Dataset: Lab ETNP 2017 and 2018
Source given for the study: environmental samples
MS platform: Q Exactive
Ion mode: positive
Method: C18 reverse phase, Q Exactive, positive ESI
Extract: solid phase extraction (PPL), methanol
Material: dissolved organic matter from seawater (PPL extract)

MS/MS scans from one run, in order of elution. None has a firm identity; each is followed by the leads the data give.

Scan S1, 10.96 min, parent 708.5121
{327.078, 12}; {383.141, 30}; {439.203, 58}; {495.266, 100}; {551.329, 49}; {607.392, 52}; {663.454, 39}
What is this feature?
Neutral losses: C2H7N to 663.454. Tentative formulas, best first: C44H71NO4P+ 0.16.

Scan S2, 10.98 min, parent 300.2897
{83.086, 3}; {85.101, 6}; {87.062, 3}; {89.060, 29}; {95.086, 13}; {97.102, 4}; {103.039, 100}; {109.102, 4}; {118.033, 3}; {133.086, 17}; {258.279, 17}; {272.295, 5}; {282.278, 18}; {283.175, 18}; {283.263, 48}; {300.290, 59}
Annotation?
Neutral losses: NH3 to 283.263, H2O to 282.278, C2H2O to 258.279. Peaks explained: 283.263 C18H35O2+, 282.278 C18H36NO+, 258.279 C16H36NO+. Composition C18H38NO2+; not identified further. Possibly formed in the source.

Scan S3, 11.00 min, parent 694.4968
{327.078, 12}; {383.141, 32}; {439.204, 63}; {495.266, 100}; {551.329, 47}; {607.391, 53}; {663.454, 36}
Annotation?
Neutral losses: CH5N to 663.454. Tentative formulas, best first: C43H69NO4P+ 0.15.

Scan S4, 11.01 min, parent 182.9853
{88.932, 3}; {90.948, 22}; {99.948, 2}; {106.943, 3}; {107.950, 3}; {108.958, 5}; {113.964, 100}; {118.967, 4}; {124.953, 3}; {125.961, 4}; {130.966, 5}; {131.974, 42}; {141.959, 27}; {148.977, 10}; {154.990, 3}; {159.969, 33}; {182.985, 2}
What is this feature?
Reads as iron adduct ion (FeC5H7N2O2+). Confidence 0.91.

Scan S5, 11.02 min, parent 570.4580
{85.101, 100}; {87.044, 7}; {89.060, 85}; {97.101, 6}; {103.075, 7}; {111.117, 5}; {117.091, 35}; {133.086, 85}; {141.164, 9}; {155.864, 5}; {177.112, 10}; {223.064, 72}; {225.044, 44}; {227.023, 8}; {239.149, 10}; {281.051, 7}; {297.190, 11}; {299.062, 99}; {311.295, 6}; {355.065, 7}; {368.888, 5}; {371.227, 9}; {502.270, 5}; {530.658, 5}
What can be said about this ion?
Likely siloxane background ion. Confidence 0.95.

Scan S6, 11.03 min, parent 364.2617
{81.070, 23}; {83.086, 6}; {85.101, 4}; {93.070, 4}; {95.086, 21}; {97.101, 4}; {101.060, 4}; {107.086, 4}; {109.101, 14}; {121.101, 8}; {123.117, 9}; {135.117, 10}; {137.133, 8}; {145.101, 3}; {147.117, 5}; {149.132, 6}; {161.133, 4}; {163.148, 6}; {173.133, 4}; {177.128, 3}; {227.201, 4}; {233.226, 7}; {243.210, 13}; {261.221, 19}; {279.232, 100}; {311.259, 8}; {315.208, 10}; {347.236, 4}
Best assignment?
By mass alone: 149.132 C11H17+, 137.133 C10H17+, 135.117 C10H15+, 123.117 C9H15+, 121.101 C9H13+, 109.101 C8H13+, 95.086 C7H11+, 81.070 C6H9+.

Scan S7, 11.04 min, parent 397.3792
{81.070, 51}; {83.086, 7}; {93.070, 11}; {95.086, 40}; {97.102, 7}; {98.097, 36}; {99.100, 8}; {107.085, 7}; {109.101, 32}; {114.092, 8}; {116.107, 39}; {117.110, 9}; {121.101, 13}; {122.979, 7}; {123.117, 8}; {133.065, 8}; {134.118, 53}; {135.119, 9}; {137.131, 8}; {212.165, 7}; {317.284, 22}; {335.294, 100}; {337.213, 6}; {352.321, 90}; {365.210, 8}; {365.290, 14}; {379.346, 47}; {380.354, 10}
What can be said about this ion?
Neutral losses: C2H7N to 352.321. Fragments: 352.321 C22H42NO2+, 134.118 C6H16NO2+, 81.070 C6H9+. Tentative composition C24H49N2O2+. Confidence 0.57.

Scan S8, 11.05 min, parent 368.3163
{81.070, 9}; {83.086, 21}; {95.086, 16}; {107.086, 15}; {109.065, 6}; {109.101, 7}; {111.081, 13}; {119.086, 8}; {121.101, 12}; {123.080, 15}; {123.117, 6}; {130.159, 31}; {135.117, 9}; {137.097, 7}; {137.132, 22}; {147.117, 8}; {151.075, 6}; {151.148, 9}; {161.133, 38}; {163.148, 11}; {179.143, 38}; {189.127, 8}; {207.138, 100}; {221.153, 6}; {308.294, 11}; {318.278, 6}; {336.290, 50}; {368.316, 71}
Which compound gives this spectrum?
Neutral losses: CH4O to 336.290, C2H4O2 to 308.294. Composition C22H42NO3+; not identified further. This scan alone may not settle the call. Confidence 0.90.

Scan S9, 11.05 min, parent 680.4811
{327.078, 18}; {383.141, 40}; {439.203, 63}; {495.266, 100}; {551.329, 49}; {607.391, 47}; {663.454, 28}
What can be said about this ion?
Neutral losses: NH3 to 663.454. Fragment formulas: 663.454 C42H64O4P+, 607.391 C38H56O4P+, 551.329 C34H48O4P+, 495.266 C30H40O4P+, 439.203 C26H32O4P+, 383.141 C22H24O4P+. Likely Tris(2,4-di-tert-butylphenyl)phosphate, CC(C)(C)c1ccc(OP(=O)(Oc2ccc(C(C)(C)C)cc2C(C)(C)C)Oc2ccc(C(C)(C)C)cc2C(C)(C)C)c(C(C)(C)C)c1 (C42H63O4P, [M+NH4]+). Likely class: Organic phosphoric acids and derivatives. Confidence 0.84.
Candidates for C42H63O4P [M+NH4]+, with the chance of each: Tris(2,4-di-tert-butylphenyl)phosphate, CC(C)(C)c1ccc(OP(=O)(Oc2ccc(C(C)(C)C)cc2C(C)(C)C)Oc2ccc(C(C)(C)C)cc2C(C)(C)C)c(C(C)(C)C)c1: 84%; not listed: 16%

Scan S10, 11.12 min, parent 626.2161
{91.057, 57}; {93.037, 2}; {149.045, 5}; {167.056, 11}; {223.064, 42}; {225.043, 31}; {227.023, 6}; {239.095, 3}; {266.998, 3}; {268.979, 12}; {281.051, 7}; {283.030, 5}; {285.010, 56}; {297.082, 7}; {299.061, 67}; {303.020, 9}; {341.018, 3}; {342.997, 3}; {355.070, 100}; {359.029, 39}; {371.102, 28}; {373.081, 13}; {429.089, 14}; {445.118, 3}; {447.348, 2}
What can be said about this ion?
Likely siloxane background ion. Confidence 0.95.

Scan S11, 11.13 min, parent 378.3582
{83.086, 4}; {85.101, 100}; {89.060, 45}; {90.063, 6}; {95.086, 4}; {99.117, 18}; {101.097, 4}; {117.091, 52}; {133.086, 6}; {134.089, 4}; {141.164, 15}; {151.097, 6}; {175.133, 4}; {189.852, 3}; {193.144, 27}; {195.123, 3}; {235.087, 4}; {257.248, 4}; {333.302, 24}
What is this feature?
Tentative composition C21H48NO4+. Likely class: Organooxygen compounds. Confidence 0.65.
Candidates for C21H44O4 [M+NH4]+, with the chance of each: 1-[2-[2-(2-propoxyethoxy)ethoxy]ethoxy]dodecane, CCCCCCCCCCCCOCCOCCOCCOCCC: 17%; not listed: 83%

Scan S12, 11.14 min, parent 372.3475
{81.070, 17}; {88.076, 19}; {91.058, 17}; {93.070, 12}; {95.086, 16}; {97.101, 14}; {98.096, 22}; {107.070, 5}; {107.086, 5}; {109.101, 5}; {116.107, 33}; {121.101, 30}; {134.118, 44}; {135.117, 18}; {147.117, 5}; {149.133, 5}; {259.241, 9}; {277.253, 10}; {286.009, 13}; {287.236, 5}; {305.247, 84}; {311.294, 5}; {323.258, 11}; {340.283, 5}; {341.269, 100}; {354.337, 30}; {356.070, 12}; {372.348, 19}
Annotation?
Neutral losses: H2O to 354.337. Main product ions: 134.118 C6H16NO2+, 116.107 C6H14NO+. Tentative composition C22H46NO3+. Confidence 0.66.

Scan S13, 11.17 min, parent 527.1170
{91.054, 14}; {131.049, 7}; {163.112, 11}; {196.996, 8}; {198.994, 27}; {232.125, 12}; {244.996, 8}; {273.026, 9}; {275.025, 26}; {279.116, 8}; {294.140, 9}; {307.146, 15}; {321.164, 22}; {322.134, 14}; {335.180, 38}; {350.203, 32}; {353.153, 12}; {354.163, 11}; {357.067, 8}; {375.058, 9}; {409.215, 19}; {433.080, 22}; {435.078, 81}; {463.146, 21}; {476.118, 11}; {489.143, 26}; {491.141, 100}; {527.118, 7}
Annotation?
Neutral losses: HCl to 491.141. By mass alone: 163.112 C11H15O+, 91.054 C7H7+.

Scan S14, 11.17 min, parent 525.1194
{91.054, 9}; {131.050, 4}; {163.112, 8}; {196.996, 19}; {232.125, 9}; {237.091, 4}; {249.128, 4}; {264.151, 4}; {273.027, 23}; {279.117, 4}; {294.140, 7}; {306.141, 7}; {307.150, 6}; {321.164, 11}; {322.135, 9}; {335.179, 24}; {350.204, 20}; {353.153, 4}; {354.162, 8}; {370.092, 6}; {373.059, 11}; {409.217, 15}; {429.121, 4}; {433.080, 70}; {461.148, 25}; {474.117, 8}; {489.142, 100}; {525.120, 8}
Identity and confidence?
Neutral losses: HCl to 489.142. By mass alone: 163.112 C11H15O+, 91.054 C7H7+.

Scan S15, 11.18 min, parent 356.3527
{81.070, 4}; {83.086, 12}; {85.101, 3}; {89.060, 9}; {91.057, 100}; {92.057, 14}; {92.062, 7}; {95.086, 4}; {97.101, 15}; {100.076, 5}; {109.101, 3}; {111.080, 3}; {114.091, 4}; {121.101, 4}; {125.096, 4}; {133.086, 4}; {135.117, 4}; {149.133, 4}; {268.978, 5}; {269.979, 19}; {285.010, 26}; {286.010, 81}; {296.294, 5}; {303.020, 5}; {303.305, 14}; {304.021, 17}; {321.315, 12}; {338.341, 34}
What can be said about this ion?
Neutral losses: H2O to 338.341, H2O + NH3 to 321.315. Assigned ions: 338.341 C22H44NO+, 321.315 C22H41O+, 303.305 C22H39+, 97.101 C7H13+. C22H46NO2+; most likely C22H45NO2 as [M+H]+. No structure assigned. Some main peaks are unassigned, so the spectrum may be mixed.

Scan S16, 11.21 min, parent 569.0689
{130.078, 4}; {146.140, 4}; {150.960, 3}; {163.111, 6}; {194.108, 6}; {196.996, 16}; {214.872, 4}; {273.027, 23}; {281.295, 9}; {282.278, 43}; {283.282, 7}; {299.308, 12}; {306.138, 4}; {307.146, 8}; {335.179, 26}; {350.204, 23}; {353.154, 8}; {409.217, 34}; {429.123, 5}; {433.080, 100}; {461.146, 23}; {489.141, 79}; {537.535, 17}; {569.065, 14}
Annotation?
C29H31Br2O2+; most likely C29H30Br2O2 as [M+H]+. No structure assigned. Confidence 0.75.

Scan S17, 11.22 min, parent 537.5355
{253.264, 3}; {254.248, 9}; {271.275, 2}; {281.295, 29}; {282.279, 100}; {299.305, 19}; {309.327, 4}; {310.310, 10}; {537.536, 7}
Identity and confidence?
Main product ions: 299.305 C18H39N2O+, 282.279 C18H36NO+, 281.295 C18H37N2+. [M+H]+ of C34H68N2O2; a weak lead is N-[2-(hexadecanoylamino)ethyl]hexadecanamide, CCCCCCCCCCCCCCCC(=O)NCCNC(=O)CCCCCCCCCCCCCCC or something close to it. Likely class: Fatty Acyls. Confidence 0.57.
Candidates for C34H68N2O2 [M+H]+, with the chance of each: N-[2-(hexadecanoylamino)ethyl]hexadecanamide, CCCCCCCCCCCCCCCC(=O)NCCNC(=O)CCCCCCCCCCCCCCC: 57%; CCCCCCCCCCCCCCCCCC(=O)NCCNC(=O)CCCCCCCCCCCCC (in silico): 4%; not listed: 39%

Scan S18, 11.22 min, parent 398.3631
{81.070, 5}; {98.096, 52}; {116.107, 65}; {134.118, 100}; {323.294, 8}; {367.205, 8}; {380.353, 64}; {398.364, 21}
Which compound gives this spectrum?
Neutral losses: H2O to 380.353. Fragments: 134.118 C6H16NO2+, 116.107 C6H14NO+. Tentatively the lipid FA 18:1 amide of diisopropanolamine (C24H47NO3, [M+H]+). Confidence 0.66.

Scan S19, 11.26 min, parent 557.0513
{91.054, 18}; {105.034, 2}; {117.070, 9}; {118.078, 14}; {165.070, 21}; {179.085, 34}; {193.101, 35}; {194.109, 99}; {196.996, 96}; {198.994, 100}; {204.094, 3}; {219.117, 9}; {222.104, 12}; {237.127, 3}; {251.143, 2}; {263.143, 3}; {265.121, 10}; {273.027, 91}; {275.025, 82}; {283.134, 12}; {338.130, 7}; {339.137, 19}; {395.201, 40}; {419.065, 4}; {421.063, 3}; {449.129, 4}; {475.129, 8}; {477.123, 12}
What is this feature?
By mass alone: 117.070 C9H9+, 91.054 C7H7+.
